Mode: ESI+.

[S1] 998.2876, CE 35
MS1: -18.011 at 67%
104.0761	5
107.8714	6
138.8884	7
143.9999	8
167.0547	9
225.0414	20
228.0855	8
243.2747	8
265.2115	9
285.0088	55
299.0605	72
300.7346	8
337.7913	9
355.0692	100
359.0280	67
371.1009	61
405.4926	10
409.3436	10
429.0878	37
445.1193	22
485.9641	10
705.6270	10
Reads as siloxane background ion. Elutes at 94 s.

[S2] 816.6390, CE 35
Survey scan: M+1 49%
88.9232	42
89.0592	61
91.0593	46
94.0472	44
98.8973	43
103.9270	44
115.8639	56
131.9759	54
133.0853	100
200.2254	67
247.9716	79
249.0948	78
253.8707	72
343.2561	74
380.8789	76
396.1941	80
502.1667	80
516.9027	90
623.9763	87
Ion formula probably C42H90NO13+. A better scan would help confirm this. Some main peaks are unassigned, so the spectrum may be mixed. Elutes at 90 s.

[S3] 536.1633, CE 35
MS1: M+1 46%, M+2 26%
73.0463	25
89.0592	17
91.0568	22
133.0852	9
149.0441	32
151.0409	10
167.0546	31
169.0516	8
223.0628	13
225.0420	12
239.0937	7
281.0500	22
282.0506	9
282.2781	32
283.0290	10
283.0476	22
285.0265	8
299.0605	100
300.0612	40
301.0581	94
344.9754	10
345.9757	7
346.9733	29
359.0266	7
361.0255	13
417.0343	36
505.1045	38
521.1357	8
Formula: undetermined. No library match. Elutes at 98 s.

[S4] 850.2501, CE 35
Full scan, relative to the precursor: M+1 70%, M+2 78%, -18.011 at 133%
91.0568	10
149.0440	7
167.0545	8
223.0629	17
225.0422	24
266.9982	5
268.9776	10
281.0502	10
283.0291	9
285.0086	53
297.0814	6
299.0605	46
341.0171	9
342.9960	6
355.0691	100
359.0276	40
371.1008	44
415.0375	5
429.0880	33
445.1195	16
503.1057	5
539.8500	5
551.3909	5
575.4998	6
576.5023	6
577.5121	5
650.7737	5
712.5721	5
Reads as siloxane background ion. Elutes at 99 s.

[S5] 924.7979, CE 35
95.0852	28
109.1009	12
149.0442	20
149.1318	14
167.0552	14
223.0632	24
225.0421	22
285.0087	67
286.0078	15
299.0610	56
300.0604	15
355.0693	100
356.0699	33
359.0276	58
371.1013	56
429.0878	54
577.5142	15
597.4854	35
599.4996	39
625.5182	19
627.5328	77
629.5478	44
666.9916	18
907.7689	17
Reads as siloxane background ion. The spectrum may be mixed. Elutes at 100 s.

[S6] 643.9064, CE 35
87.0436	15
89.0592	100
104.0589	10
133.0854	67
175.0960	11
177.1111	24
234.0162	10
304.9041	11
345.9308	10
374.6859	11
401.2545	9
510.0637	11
Formula: undetermined. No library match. The spectrum may be mixed. Elutes at 93 s.

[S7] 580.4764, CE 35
83.0852	19	C6H11+
85.1008	40	C6H13+
87.0436	18	C4H7O2+
89.0592	100
97.1007	21	C7H13+
103.0750	21	C5H11O2+
112.0345	15
117.0904	27	C6H13O2+
127.1444	13
133.0853	37
255.2309	32	C16H31O2+
269.2458	19	C17H33O2+
313.3097	26
329.3059	13
363.3239	15
371.3519	23
563.4875	15
Ion formula probably C31H66NO8+. The spectrum may be mixed. Elutes at 102 s.
Structure candidates for C31H62O8 [M+NH4]+, most likely first: CCCCCCCCCCCCCCCCOCCOCCOCCOCCOCCOCCOCC1CO1 (in silico): 0.08 | CCCCCCCCCCCCCCCCOCCOCCOCC1COCCOCCOCCOCCO1 (in silico): 0.07 | other: 0.85

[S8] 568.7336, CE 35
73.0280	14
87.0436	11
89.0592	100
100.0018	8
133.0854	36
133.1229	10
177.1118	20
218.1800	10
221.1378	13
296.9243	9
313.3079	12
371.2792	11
Formula: undetermined. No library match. The spectrum may be mixed. Elutes at 91 s.

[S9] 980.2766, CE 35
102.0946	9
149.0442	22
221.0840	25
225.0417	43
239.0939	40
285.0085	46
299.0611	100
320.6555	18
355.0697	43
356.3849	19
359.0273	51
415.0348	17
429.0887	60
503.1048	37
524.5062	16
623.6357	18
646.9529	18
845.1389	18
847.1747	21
Reads as siloxane background ion. Elutes at 94 s.

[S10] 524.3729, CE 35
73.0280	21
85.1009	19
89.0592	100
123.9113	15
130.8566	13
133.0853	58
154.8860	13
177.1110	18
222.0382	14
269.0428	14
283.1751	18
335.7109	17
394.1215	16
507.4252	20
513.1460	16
Formula: undetermined. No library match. The spectrum may be mixed. Elutes at 92 s.

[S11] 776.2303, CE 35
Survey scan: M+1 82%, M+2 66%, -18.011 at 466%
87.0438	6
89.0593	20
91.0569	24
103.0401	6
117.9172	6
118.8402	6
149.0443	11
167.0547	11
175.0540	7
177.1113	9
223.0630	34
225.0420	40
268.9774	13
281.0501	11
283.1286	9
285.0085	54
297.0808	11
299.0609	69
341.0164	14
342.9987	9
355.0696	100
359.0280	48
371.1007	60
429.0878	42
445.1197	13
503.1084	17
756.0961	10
Formula: undetermined. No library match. Elutes at 95 s.

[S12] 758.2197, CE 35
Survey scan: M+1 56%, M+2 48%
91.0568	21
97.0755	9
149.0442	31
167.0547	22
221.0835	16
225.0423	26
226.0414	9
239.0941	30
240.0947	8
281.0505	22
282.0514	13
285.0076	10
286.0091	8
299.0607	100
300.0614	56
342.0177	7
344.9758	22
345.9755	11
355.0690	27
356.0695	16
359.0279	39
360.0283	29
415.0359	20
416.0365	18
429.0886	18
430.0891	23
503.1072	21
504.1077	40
Formula: undetermined. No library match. Elutes at 99 s.

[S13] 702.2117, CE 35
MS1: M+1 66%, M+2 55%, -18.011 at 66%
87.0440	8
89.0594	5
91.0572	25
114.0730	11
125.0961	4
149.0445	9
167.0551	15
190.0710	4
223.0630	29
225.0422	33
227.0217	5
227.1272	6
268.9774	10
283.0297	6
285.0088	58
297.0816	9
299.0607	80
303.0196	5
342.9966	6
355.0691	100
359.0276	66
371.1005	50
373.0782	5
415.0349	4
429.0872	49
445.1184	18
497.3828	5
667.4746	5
Reads as siloxane background ion. Elutes at 100 s.

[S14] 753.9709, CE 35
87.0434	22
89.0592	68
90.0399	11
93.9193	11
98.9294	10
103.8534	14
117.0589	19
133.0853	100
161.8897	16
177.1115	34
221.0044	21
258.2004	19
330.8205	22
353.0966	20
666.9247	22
Formula: undetermined. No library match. The spectrum may be mixed. Elutes at 93 s.

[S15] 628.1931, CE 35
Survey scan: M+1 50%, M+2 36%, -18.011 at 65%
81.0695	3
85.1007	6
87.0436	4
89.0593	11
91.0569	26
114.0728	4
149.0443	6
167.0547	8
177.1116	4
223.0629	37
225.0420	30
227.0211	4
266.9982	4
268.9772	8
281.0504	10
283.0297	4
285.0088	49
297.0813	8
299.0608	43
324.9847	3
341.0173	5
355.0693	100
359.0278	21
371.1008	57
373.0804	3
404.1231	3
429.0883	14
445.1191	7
Reads as siloxane background ion. Elutes at 101 s.

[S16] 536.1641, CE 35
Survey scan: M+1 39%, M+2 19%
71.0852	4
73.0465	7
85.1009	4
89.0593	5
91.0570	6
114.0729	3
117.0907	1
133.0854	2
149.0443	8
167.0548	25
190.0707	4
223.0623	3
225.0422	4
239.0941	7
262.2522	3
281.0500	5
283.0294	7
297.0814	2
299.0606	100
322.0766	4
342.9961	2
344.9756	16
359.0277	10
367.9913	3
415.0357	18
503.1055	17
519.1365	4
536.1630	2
Reads as siloxane background ion. Elutes at 101 s.

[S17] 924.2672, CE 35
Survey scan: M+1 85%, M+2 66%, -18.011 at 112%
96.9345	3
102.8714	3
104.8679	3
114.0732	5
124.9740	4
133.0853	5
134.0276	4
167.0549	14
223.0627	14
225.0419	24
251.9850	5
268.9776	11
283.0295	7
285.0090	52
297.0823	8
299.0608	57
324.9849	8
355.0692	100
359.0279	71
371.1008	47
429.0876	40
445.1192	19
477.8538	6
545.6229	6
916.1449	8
Reads as siloxane background ion. Elutes at 94 s.

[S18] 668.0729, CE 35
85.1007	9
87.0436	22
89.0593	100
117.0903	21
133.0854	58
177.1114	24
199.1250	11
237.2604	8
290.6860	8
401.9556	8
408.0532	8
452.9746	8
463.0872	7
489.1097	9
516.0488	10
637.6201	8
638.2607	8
Formula: undetermined. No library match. Elutes at 95 s.

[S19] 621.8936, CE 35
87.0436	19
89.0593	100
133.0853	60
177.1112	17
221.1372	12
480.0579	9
Formula: undetermined. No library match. The spectrum may be mixed. Elutes at 92 s.

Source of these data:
Species: Homo sapiens
MS platform: Obitrap ID-X Tribrid
Study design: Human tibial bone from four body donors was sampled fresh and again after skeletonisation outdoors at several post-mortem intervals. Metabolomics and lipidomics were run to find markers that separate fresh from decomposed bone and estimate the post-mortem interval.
Sample: material: tibial bone; time: 2-10 days (fresh, pre-placement); decomposition stage: Fresh; clinical group: deceased body donor; method: HILIC, positive ESI, metabolomics
Project: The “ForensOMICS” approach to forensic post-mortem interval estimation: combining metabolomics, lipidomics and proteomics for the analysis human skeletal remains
